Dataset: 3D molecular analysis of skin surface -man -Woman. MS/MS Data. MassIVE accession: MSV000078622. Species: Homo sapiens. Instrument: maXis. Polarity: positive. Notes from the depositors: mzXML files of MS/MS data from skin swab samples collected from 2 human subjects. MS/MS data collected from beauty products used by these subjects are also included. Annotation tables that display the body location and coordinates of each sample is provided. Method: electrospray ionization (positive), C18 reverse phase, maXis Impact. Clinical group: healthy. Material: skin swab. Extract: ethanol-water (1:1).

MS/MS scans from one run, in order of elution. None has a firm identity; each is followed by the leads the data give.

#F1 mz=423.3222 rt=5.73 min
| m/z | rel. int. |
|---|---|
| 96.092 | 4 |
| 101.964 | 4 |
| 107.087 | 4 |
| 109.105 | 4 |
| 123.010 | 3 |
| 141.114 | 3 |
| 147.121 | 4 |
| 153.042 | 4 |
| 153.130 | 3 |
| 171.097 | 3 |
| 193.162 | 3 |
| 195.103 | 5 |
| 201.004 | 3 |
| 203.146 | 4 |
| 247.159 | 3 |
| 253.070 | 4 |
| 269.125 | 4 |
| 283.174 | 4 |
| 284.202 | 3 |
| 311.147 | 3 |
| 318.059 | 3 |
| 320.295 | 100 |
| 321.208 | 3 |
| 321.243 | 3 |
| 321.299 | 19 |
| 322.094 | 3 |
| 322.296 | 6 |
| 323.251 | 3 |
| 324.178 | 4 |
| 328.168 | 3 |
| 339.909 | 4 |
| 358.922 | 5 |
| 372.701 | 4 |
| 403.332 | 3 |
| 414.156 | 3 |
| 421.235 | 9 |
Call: Tentative composition C24H43N2O4+. (p = 0.81).
Assigned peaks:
- 195.103: C11H15O3+
- 320.295: C21H38NO+ (loss of C3H5NO3)

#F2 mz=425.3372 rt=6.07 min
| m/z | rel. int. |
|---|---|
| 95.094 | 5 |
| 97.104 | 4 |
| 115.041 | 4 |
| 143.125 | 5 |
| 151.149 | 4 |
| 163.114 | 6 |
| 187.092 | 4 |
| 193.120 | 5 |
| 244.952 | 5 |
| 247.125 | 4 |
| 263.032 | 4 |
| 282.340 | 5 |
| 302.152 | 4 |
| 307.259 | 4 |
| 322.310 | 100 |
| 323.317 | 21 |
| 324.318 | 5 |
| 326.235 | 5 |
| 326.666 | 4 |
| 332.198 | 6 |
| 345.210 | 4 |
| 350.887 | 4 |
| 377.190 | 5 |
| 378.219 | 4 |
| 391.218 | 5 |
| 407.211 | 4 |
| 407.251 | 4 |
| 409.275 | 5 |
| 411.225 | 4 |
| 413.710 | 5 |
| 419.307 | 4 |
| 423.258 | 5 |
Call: Tentative composition C24H45N2O4+. (p = 0.80).
Assigned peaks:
- 151.149: C11H19+
- 193.120: C12H17O2+
- 307.259: C15H35N2O4+ (loss of C9H10)
- 322.310: C21H40NO+ (loss of C3H5NO3)

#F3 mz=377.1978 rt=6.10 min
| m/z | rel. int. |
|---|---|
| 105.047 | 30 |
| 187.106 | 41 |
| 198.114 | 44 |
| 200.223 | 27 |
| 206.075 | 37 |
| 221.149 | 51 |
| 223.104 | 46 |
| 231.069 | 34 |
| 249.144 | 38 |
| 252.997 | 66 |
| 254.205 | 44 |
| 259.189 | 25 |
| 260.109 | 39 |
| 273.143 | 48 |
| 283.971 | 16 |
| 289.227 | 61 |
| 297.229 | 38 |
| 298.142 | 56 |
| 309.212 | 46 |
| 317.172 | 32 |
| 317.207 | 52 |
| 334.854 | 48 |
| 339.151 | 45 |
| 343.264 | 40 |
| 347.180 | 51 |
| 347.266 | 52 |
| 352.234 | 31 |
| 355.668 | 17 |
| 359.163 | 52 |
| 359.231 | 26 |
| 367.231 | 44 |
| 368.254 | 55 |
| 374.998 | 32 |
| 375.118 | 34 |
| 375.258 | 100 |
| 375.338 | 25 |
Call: Tentative composition C16H34NaO6S+. This scan alone may not settle the call. Much of the strong signal is not assigned to this ion.
